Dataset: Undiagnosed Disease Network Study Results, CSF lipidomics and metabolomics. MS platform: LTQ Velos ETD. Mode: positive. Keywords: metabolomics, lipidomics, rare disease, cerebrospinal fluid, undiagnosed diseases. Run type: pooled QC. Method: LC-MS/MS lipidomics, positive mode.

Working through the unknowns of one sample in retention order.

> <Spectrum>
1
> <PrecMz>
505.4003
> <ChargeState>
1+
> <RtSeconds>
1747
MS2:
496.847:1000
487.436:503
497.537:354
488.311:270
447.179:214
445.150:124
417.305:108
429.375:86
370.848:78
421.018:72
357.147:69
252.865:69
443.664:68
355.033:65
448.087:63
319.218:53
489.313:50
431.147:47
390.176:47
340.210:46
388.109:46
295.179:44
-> Ion formula probably C30H53N2O4+. This scan alone may not settle the call. Much of the strong signal is not assigned to this ion.

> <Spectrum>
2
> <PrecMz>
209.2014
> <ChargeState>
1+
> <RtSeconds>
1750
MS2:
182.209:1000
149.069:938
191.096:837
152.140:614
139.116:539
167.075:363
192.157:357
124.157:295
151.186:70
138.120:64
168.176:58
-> Composition C13H25N2+; not identified further. This scan alone may not settle the call.

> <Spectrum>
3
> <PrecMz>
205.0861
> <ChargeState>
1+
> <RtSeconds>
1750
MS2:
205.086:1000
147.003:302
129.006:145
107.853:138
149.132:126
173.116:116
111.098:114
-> Ion formula probably C12H13O3+. This scan alone may not settle the call.

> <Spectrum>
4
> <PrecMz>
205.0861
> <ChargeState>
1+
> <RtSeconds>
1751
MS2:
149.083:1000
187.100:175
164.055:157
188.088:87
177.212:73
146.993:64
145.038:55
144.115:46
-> Ion formula probably C12H13O3+. This scan alone may not settle the call. Much of the strong signal is not assigned to this ion.

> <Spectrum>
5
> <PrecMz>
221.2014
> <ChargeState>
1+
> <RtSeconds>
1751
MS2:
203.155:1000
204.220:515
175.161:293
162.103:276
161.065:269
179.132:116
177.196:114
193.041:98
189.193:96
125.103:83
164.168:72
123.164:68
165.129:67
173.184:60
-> Mass differences fit C2H6O to 175.161.

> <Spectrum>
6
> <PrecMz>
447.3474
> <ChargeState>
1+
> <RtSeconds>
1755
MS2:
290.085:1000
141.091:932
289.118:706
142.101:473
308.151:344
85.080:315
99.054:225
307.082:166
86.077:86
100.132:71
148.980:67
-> Ion formula probably C28H47O4+. Much of the strong signal is not assigned to this ion.

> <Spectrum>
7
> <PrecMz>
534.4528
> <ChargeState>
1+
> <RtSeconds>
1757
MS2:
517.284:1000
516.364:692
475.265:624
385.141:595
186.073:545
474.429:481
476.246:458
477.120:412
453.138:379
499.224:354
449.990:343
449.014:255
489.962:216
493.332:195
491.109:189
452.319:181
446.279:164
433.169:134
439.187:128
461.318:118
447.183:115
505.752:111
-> Ion formula probably C33H60NO4+. This scan alone may not settle the call. Much of the strong signal is not assigned to this ion.

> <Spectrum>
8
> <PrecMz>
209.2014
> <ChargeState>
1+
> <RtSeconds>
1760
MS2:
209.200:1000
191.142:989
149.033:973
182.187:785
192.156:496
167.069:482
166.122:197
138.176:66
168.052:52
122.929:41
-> Composition C13H25N2+; not identified further. This scan alone may not settle the call.

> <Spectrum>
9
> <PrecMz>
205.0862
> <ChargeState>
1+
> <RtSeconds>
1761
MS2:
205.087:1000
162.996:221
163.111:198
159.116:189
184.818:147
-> Composition C12H13O3+; not identified further. This scan alone may not settle the call.

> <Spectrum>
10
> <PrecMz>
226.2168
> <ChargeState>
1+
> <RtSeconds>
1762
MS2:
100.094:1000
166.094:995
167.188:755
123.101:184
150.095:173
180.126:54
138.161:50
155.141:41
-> Ion formula probably C14H28NO+. This scan alone may not settle the call. Much of the strong signal is not assigned to this ion.

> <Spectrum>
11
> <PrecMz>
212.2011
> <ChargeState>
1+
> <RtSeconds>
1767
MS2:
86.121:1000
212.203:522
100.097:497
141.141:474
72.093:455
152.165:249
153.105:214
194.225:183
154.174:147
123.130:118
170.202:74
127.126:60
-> Ion formula probably C13H26NO+. Much of the strong signal is not assigned to this ion.

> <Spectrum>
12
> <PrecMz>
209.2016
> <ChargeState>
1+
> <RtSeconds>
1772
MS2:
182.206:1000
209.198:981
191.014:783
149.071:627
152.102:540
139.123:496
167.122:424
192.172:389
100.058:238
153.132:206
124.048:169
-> Ion formula probably C13H25N2+. This scan alone may not settle the call.

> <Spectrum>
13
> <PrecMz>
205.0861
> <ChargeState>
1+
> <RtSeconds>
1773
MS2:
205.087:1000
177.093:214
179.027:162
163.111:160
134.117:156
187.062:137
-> Ion formula probably C12H13O3+. This scan alone may not settle the call.

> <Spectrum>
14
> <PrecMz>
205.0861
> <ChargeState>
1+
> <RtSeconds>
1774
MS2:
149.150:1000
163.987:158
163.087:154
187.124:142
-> Ion formula probably C12H13O3+. This scan alone may not settle the call. Much of the strong signal is not assigned to this ion.

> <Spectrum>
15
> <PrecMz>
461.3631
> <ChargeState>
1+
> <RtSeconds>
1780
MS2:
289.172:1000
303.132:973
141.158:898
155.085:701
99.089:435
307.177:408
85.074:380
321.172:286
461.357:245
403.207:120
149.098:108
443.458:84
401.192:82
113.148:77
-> Ion formula probably C29H49O4+. Another ion of the same compound would help confirm this. Much of the strong signal is not assigned to this ion.
